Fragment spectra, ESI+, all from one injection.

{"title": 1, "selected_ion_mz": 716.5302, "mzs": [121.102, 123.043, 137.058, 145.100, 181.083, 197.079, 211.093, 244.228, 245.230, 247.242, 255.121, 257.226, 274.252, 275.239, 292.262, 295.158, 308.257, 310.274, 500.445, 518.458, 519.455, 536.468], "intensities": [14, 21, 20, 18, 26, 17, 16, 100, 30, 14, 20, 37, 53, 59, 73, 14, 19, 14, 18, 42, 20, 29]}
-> Tentatively the lipid HexCer 33:2;O4 (C39H73NO10, [M+H]+). Estimated probability 0.58. Retention 6.0 min.
Peak formulas, by exact mass: m/z 145.100 C11H13+ | m/z 244.228 C14H30NO2+ | m/z 247.242 C18H31+ | m/z 255.121 C13H19O5+ | m/z 257.226 C19H29+ | m/z 274.252 C19H32N+ | m/z 292.262 C19H34NO+ | m/z 308.257 C19H34NO2+ | m/z 310.274 C19H36NO2+ | m/z 518.458 C33H60NO3+ | m/z 519.455 C37H59O+ | m/z 536.468 C33H62NO4+

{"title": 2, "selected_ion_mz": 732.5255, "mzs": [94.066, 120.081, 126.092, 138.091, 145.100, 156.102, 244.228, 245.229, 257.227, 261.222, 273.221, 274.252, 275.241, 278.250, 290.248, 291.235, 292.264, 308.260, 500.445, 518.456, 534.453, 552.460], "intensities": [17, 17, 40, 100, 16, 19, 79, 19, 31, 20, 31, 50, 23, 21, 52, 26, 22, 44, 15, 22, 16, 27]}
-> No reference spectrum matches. No confident formula. Precursor loses C6H12O6 to 552.460. By mass alone: 156.102 C8H14NO2+, 120.081 C8H10N+, 94.066 C6H8N+. Commonly read as 120.081 (phenylalanine immonium), though other structures fit. Retention 6.1 min.

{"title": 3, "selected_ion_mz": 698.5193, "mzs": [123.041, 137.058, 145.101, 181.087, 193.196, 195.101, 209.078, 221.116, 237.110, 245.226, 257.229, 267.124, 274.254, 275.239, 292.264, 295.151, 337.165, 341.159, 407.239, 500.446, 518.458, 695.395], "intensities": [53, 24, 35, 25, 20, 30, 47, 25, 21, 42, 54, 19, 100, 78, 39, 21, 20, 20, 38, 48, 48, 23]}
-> Probably HexCer 33:3;O3, C39H71NO9, as [M+H]+. Estimated probability 0.87. Retention 6.1 min.
Peak formulas, by exact mass: m/z 145.101 C11H13+ | m/z 193.196 C14H25+ | m/z 195.101 C11H15O3+ | m/z 221.116 C13H17O3+ | m/z 237.110 C13H17O4+ | m/z 245.226 C18H29+ | m/z 267.124 C14H19O5+ | m/z 274.254 C19H32N+ | m/z 292.264 C19H34NO+ | m/z 337.165 C18H25O6+ | m/z 341.159 C17H25O7+ | m/z 500.446 C33H58NO2+ | m/z 518.458 C33H60NO3+

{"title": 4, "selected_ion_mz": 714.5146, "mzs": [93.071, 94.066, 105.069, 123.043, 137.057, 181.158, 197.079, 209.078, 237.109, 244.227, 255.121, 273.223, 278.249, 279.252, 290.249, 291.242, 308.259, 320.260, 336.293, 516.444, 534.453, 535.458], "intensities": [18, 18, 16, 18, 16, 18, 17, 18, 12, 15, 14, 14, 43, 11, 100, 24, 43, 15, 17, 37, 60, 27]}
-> Tentatively the lipid HexCer 33:3;O4 (C39H71NO10, [M+H]+). Estimated probability 0.68. Retention 6.3 min.
Peak formulas, by exact mass: m/z 93.071 C7H9+ | m/z 94.066 C6H8N+ | m/z 105.069 C8H9+ | m/z 181.158 C12H21O+ | m/z 197.079 C10H13O4+ | m/z 244.227 C14H30NO2+ | m/z 255.121 C13H19O5+ | m/z 273.223 C19H29O+ | m/z 278.249 C18H32NO+ | m/z 290.249 C19H32NO+ | m/z 308.259 C19H34NO2+ | m/z 516.444 C33H58NO3+ | m/z 534.453 C33H60NO4+

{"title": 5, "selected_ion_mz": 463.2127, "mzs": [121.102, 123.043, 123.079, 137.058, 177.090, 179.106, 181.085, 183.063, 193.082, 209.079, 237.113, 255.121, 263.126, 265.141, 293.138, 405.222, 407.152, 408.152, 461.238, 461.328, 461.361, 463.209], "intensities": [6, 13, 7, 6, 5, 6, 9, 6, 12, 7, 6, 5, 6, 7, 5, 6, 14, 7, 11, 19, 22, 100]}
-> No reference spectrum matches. No confident formula. By mass alone: 121.102 C9H13+. Retention 6.5 min.

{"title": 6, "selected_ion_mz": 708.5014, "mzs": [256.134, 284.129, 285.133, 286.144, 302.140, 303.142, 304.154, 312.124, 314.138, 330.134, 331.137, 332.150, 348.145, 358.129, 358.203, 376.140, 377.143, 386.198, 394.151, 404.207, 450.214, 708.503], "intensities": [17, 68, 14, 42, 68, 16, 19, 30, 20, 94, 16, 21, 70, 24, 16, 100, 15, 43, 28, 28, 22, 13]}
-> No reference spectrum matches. Ranked ion formulas (unconfirmed): C40H71NO7P+ 0.09. Retention 6.6 min.

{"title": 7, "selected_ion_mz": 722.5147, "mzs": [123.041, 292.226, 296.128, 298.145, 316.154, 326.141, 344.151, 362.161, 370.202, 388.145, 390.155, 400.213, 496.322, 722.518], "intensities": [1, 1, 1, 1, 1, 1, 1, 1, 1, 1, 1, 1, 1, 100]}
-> Probably HexCer 33:2;O3, C39H73NO9, as [M+Na]+. Another ion of the same compound would help confirm this. Estimated probability 0.85. Retention 6.8 min.
Peak formulas, by exact mass: m/z 296.128 C18H18NO3+ | m/z 298.145 C18H20NO3+ | m/z 316.154 C18H22NO4+ | m/z 370.202 C22H28NO4+ | m/z 722.518 C39H73NNaO9+ precursor

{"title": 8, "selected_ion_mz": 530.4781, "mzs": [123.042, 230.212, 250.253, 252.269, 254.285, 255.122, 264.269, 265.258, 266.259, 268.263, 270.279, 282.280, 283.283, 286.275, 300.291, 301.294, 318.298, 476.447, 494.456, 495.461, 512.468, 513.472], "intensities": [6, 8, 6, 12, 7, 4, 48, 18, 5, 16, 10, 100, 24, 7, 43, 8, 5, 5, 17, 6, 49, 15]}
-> Probably Cer 31:0;O4, C31H63NO5, as [M+H]+. Estimated probability 0.76. Retention 6.9 min.
Peak formulas, by exact mass: m/z 230.212 C13H28NO2+ | m/z 250.253 C17H32N+ | m/z 252.269 C17H34N+ | m/z 254.285 C17H36N+ | m/z 264.269 C18H34N+ | m/z 268.263 C17H34NO+ | m/z 270.279 C17H36NO+ | m/z 282.280 C18H36NO+ | m/z 286.275 C17H36NO2+ | m/z 300.291 C18H38NO2+ | m/z 318.298 C18H40NO3+ | m/z 476.447 C31H58NO2+ (3 H2O lost) | m/z 494.456 C31H60NO3+ (2 H2O lost) | m/z 512.468 C31H62NO4+ (H2O lost)

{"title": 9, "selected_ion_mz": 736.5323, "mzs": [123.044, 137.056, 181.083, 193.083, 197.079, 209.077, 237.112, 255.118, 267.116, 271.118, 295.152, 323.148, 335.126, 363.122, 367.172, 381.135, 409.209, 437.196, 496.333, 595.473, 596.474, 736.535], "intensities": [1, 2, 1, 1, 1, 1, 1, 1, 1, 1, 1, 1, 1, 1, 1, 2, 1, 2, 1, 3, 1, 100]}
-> Probably HexCer 34:2;O3, C40H75NO9, as [M+Na]+. Another ion of the same compound would help confirm this. Estimated probability 0.85. Retention 7.0 min.
Peak formulas, by exact mass: m/z 181.083 C8H14NaO3+ | m/z 193.083 C9H14NaO3+ | m/z 237.112 C13H17O4+ | m/z 267.116 C21H15+ | m/z 271.118 C13H19O6+ | m/z 736.535 C40H75NNaO9+ precursor

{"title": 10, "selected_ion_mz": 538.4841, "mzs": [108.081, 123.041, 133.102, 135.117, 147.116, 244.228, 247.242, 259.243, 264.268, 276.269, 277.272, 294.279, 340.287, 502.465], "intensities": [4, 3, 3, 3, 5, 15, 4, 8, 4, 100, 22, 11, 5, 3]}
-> Ion formula probably C33H64NO4+. Another ion of the same compound would help confirm this. Estimated probability 0.68. Retention 7.3 min.
Peak formulas, by exact mass: m/z 147.116 C11H15+ | m/z 244.228 C14H30NO2+ | m/z 247.242 C18H31+ | m/z 259.243 C19H31+ | m/z 264.268 C18H34N+ | m/z 276.269 C19H34N+ | m/z 294.279 C19H36NO+

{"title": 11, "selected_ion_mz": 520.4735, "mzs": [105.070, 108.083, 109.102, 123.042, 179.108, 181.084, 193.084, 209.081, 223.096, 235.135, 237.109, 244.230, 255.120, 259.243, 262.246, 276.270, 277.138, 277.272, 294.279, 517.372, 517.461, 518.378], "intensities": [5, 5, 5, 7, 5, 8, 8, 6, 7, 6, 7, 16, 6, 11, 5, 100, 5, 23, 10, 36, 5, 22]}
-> C33H62NO3+; most likely C33H61NO3 as [M+H]+. No structure assigned. Estimated probability 0.75. Retention 7.3 min.
Peak formulas, by exact mass: m/z 105.070 C8H9+ | m/z 109.102 C8H13+ | m/z 181.084 C10H13O3+ | m/z 259.243 C19H31+ | m/z 276.270 C19H34N+ | m/z 294.279 C19H36NO+

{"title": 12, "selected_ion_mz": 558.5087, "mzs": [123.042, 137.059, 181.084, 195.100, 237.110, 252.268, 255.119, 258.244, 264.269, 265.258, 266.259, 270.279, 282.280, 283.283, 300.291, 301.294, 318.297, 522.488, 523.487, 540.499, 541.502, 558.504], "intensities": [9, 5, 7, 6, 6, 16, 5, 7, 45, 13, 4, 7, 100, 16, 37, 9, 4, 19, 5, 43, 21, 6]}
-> Probably Cer 33:0;O4, C33H67NO5, as [M+H]+. Estimated probability 0.84. Retention 7.3 min.
Peak formulas, by exact mass: m/z 181.084 C10H13O3+ | m/z 195.100 C11H15O3+ | m/z 252.268 C17H34N+ | m/z 258.244 C15H32NO2+ | m/z 264.269 C18H34N+ | m/z 270.279 C17H36NO+ | m/z 282.280 C18H36NO+ | m/z 300.291 C18H38NO2+ | m/z 318.297 C18H40NO3+ | m/z 522.488 C33H64NO3+ (2 H2O lost) | m/z 540.499 C33H66NO4+ (H2O lost) | m/z 558.504 C33H68NO5+ precursor

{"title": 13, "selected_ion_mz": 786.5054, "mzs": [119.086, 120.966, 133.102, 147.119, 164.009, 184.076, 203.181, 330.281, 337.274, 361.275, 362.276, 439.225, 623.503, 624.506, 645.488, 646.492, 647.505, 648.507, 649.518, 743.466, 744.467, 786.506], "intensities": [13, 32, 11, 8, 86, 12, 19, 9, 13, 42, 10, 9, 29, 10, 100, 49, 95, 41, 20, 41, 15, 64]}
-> Ion formula probably C43H74NNaO8P+. Estimated probability 0.75. Retention 9.2 min.
Peak formulas, by exact mass: m/z 119.086 C9H11+ | m/z 133.102 C10H13+ | m/z 164.009 C2H8NNaO4P+ | m/z 184.076 C12H10NO+ | m/z 203.181 C15H23+ | m/z 330.281 C22H36NO+ | m/z 337.274 C21H37O3+ | m/z 439.225 C23H36O6P+ | m/z 649.518 C41H70NaO4+ | m/z 743.466 C41H69NaO8P+ (C2H5N lost) | m/z 786.506 C43H74NNaO8P+ precursor

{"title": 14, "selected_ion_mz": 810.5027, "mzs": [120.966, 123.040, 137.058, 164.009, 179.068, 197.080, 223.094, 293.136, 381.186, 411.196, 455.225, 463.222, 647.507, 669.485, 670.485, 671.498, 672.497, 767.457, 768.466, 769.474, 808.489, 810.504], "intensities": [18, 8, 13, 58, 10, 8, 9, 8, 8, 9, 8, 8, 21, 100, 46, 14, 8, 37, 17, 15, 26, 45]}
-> C45H74NNaO8P+; most likely C45H74NO8P as [M+Na]+. No structure assigned. Class: Glycerophospholipids. Estimated probability 0.87. Retention 9.3 min.
Peak formulas, by exact mass: m/z 164.009 C2H8NNaO4P+ | m/z 179.068 C8H12NaO3+ | m/z 670.485 C44H64NO4+ | m/z 767.457 C43H69NaO8P+ (C2H5N lost) | m/z 810.504 C45H74NNaO8P+ precursor

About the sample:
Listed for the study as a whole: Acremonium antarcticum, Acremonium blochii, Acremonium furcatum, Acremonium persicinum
Instrument: impact HD
Preparation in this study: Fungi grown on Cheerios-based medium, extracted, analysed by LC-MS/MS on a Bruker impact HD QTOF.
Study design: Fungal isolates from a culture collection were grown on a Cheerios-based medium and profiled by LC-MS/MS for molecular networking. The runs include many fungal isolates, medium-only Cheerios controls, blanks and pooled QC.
Medium: Cheerios-based medium
Method: LC-MS/MS, Bruker impact HD
Data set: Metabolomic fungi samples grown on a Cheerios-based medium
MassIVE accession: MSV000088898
